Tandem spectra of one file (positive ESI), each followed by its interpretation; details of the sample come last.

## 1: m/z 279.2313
95.0862 [1000] C7H11+
81.0710 [692] C6H9+
109.1008 [404] C8H13+
67.0564 [354]
107.0862 [345] C8H11+
215.0217 [328]
93.0702 [239] C7H9+
197.0110 [232]
135.1151 [224]
79.0548 [193] C6H7+
159.1171 [184]
137.1312 [178] C10H17+
173.1307 [178]
131.0863 [175] C10H11+
133.1000 [148] C10H13+
149.1329 [120] C11H17+
105.0696 [120] C8H9+
179.0002 [120]
123.1179 [119] C9H15+
121.1015 [104] C9H13+
117.0705 [103] C9H9+
145.1015 [102] C11H13+
147.1152 [89]
149.0957 [81] C10H13O+
119.0844 [79] C9H11+
95.0489 [75] C6H7O+
191.1441 [71] C13H19O+
123.0780 [69]
Best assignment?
Probably FA 18:3, C18H30O2, as [M+H]+. Estimated probability 0.80. Elutes at 6.6 min.

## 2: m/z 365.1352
365.1353 [1000] precursor
105.0336 [176] C7H5O+
163.0755 [49] C10H11O2+
215.0210 [42]
106.0367 [36]
197.0110 [32]
164.0788 [17]
179.0004 [14]
77.0401 [8] C6H5+
95.0483 [7]
216.0249 [7]
243.0982 [6]
198.0161 [5]
363.2138 [5]
255.0542 [5]
Which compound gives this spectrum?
[M+Na]+ of C20H22O5; best candidate, uncertain: Di(propylene glycol) dibenzoate, CC(COCC(C)OC(=O)c1ccccc1)OC(=O)c1ccccc1. Class: Benzene and substituted derivatives. Estimated probability 0.55. Elutes at 6.6 min.
Structure candidates for C20H22O5 [M+Na]+, most likely first: Di(propylene glycol) dibenzoate, CC(COCC(C)OC(=O)c1ccccc1)OC(=O)c1ccccc1: 0.55; 2-(2-benzoyloxypropoxy)propyl benzoate, CC(COC(=O)c1ccccc1)OCC(C)OC(=O)c1ccccc1: 0.16; 2-(1-benzoyloxypropan-2-yloxy)propyl benzoate, CC(COC(=O)c1ccccc1)OC(C)COC(=O)c1ccccc1: 0.07; none of these: 0.22

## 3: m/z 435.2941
155.0694 [1000] C8H11O3+
157.0856 [242] C8H13O3+
89.0603 [234] C4H9O2+
163.1317 [181] C8H19O3+
111.0439 [173] C6H7O2+
217.1057 [146] C10H17O5+
173.0787 [117]
145.1213 [102] C8H17O2+
317.1965 [101] C16H29O6+
156.0729 [91]
101.0959 [90] C6H13O+
107.0705 [65] C4H11O3+
255.1561 [52]
139.0770 [44] C8H11O2+
83.0512 [44] C5H7O+
127.0743 [44] C7H11O2+
261.1329 [43] C12H21O6+
113.0595 [37]
105.0335 [35]
199.0958 [33]
433.2499 [26]
180.9883 [25]
433.2966 [24]
163.0741 [24]
149.0553 [23]
97.1018 [22]
164.1340 [22]
Best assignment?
[M+H]+ of C22H42O8, probably Bis[2-(2-butoxyethoxy)ethyl] hexandioate, CCCCOCCOCCOC(=O)CCCCC(=O)OCCOCCOCCCC. Estimated probability 0.74. Elutes at 6.7 min.
Structure candidates for C22H42O8 [M+H]+, most likely first: Bis[2-(2-butoxyethoxy)ethyl] hexandioate, CCCCOCCOCCOC(=O)CCCCC(=O)OCCOCCOCCCC: 0.74; bis[2-[2-(2-methylpropoxy)ethoxy]ethyl] hexanedioate, CC(C)COCCOCCOC(=O)CCCCC(=O)OCCOCCOCC(C)C: 0.05; none of these: 0.21

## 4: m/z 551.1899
149.0589 [1000] C9H9O2+
150.0620 [103]
105.0334 [100] C7H5O+
193.0847 [75] C11H13O3+
Identity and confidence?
Composition C30H31O10+; not identified further. Class: Benzene and substituted derivatives. A better scan would help confirm this. Estimated probability 0.92. Elutes at 6.7 min.

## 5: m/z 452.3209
155.0700 [1000] C8H11O3+
163.1322 [456] C8H19O3+
145.1217 [339] C8H17O2+
317.1970 [265]
157.0846 [260] C8H13O3+
173.0801 [218] C8H13O4+
89.0604 [213] C4H9O2+
217.1073 [200] C10H17O5+
295.0706 [181]
255.1574 [150]
149.0588 [113] C9H9O2+
111.0457 [102] C6H7O2+
107.0703 [83] C4H11O3+
101.0955 [75] C6H13O+
261.1329 [74]
331.1518 [70]
156.0745 [66]
127.0782 [60]
285.0648 [60]
449.2856 [56]
311.0437 [51]
218.1097 [50]
215.0207 [48]
105.0332 [46] C7H5O+
135.1146 [46]
158.0876 [44]
163.0732 [42]
146.1248 [40]
Identity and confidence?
[M+NH4]+ of C22H42O8; probably Bis[2-(2-butoxyethoxy)ethyl] hexandioate, CCCCOCCOCCOC(=O)CCCCC(=O)OCCOCCOCCCC or a near isomer. Estimated probability 0.81. Elutes at 6.7 min.
Structure candidates for C22H42O8 [M+NH4]+, most likely first: Bis[2-(2-butoxyethoxy)ethyl] hexandioate, CCCCOCCOCCOC(=O)CCCCC(=O)OCCOCCOCCCC: 0.44; bis[2-[2-(2-methylpropoxy)ethoxy]ethyl] hexanedioate, CC(C)COCCOCCOC(=O)CCCCC(=O)OCCOCCOCC(C)C: 0.08; bis[2-(2-butoxyethoxy)ethyl] 2-propylpropanedioate, CCCCOCCOCCOC(=O)C(CCC)C(=O)OCCOCCOCCCC: 0.04; none of these: 0.44

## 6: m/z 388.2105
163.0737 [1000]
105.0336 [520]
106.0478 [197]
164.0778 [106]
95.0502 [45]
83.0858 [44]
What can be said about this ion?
Best ion formula, uncertain: C22H30NO5+. Elutes at 6.8 min.

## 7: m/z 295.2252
151.1106 [1000] C10H15O+
81.0343 [817] C5H5O+
165.1261 [504] C11H17O+
95.0493 [442] C6H7O+
81.0703 [407] C6H9+
79.0550 [407] C6H7+
93.0702 [382] C7H9+
105.0701 [358] C8H9+
133.1004 [351] C10H13+
107.0850 [337] C8H11+
95.0859 [327] C7H11+
91.0548 [311] C7H7+
277.2147 [306] C18H29O2+
147.1162 [245] C11H15+
109.1006 [241] C8H13+
119.0853 [200] C9H11+
67.0557 [173] C5H7+
161.1315 [171] C12H17+
83.0497 [163] C5H7O+
121.1012 [155] C9H13+
109.0649 [149] C7H9O+
135.1153 [149] C10H15+
179.1415 [144] C12H19O+
249.2192 [144] C17H29O+
215.0217 [120]
231.2121 [111] C17H27+
97.0638 [104] C6H9O+
123.1152 [102]
What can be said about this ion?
Probably FA 18:3;O, C18H30O3, as [M+H]+. Estimated probability 0.70. Elutes at 6.8 min.

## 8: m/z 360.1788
163.0742 [1000] C10H11O2+
105.0332 [989] C7H5O+
164.0778 [100]
215.0208 [96]
106.0364 [65]
197.0112 [63]
179.0001 [36]
What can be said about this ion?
[M+NH4]+ of C20H22O5; best candidate, uncertain: Di(propylene glycol) dibenzoate, CC(COCC(C)OC(=O)c1ccccc1)OC(=O)c1ccccc1. Class: Benzene and substituted derivatives. Estimated probability 0.62. Elutes at 6.8 min.
Structure candidates for C20H22O5 [M+NH4]+, most likely first: Di(propylene glycol) dibenzoate, CC(COCC(C)OC(=O)c1ccccc1)OC(=O)c1ccccc1: 0.62; 2-(2-benzoyloxypropoxy)propyl benzoate, CC(COC(=O)c1ccccc1)OCC(C)OC(=O)c1ccccc1: 0.14; 2-(1-benzoyloxypropan-2-yloxy)propyl benzoate, CC(COC(=O)c1ccccc1)OC(C)COC(=O)c1ccccc1: 0.06; 3-(3-benzoyloxypropoxy)propyl benzoate, O=C(OCCCOCCCOC(=O)c1ccccc1)c1ccccc1: 0.04; none of these: 0.14

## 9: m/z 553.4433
133.0887 [1000]
89.0622 [795]
177.1154 [419]
85.1039 [183]
71.0885 [82]
117.0932 [73] C6H13O2+
134.0913 [73]
318.2119 [70]
183.2134 [66] C13H27+
127.1503 [63] C9H19+
221.1420 [62]
371.2360 [62] C15H35N2O8+
113.1351 [49]
178.1184 [43]
111.1180 [42] C8H15+
99.1190 [39]
327.2058 [37]
283.1826 [37]
87.0477 [36]
296.1971 [35]
90.0664 [33]
97.1036 [31]
239.1511 [31]
340.2244 [30]
509.4199 [29]
296.6979 [29]
333.1964 [28]
551.3716 [27]
Which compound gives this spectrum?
Best ion formula, uncertain: C28H61N2O8+. This ion alone may not settle the call. Estimated probability 0.86. Elutes at 7.4 min.

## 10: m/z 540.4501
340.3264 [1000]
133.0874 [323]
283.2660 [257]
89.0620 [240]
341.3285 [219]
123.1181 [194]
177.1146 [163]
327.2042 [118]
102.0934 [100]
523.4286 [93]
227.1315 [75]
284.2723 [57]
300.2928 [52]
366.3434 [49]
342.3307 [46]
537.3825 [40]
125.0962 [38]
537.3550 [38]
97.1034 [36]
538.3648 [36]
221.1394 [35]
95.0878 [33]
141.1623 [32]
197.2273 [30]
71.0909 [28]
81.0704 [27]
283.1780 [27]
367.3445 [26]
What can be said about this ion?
Best ion formula, uncertain: C28H62NO8+. A better scan would help confirm this. Elutes at 7.8 min.

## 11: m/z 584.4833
133.0873 [1000]
89.0619 [534]
177.1154 [511]
371.2316 [280]
483.3781 [254]
567.4562 [200]
227.1310 [179]
197.2279 [148] C14H29+
189.1143 [146] C9H17O4+
484.3800 [140]
584.4840 [129] precursor
125.0980 [111] C8H13O+
85.1020 [104] C6H13+
153.0921 [99] C9H13O2+
270.3171 [82] C18H40N+
409.3534 [80]
97.1030 [79] C7H13+
171.1042 [79]
329.3096 [77] C20H41O3+
134.0905 [76]
581.3911 [72]
285.2855 [68]
568.4649 [68] C33H62NO6+
327.2076 [63]
83.0880 [62]
313.2777 [60]
558.0273 [56]
241.2563 [56]
Which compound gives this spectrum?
Best ion formula, uncertain: C34H66NO6+. This spectrum alone may not be enough to confirm it. Estimated probability 0.57. Elutes at 7.8 min.

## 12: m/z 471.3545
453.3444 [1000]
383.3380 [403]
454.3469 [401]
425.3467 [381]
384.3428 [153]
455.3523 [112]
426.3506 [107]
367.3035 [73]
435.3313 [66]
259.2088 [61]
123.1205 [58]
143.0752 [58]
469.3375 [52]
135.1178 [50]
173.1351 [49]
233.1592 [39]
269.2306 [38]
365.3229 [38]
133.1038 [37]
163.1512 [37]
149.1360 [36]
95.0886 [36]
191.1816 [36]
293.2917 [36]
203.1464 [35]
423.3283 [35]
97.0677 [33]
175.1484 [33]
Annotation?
Best ion formula, uncertain: C29H47N2O3+. A better scan would help confirm this. Elutes at 7.9 min.

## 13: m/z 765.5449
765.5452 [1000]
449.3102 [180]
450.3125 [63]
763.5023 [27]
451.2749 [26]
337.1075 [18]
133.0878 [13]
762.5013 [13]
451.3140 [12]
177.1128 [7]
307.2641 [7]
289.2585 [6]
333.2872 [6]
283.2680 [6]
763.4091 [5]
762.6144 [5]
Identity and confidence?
Best ion formula, uncertain: C42H79NaO8P+. This ion alone may not settle the call. Elutes at 8.0 min.

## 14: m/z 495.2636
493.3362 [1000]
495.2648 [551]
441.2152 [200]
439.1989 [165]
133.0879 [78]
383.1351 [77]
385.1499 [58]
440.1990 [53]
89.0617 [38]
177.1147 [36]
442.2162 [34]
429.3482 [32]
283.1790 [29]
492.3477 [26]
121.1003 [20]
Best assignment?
Best ion formula, uncertain: C30H40O4P+. A better scan would help confirm this. Elutes at 8.1 min.

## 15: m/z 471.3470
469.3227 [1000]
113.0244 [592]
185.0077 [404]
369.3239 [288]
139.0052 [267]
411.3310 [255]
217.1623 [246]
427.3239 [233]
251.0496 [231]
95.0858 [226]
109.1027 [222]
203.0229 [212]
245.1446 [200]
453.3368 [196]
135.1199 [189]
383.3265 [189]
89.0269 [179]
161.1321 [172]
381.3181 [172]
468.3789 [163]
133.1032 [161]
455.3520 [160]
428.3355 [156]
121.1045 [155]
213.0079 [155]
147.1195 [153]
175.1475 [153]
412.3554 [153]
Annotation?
Best ion formula, uncertain: C30H47O4+. A better scan would help confirm this. Elutes at 8.1 min.

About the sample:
Organism or sample type: Homo sapiens
Instrument: maXis
Preparation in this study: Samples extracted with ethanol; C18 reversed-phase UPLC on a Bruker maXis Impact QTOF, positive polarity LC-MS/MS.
Sample: clinical group: healthy late preterm infant; method: C18 RP-UPLC maXis Impact positive mode; material: oral cavity swab
Tags: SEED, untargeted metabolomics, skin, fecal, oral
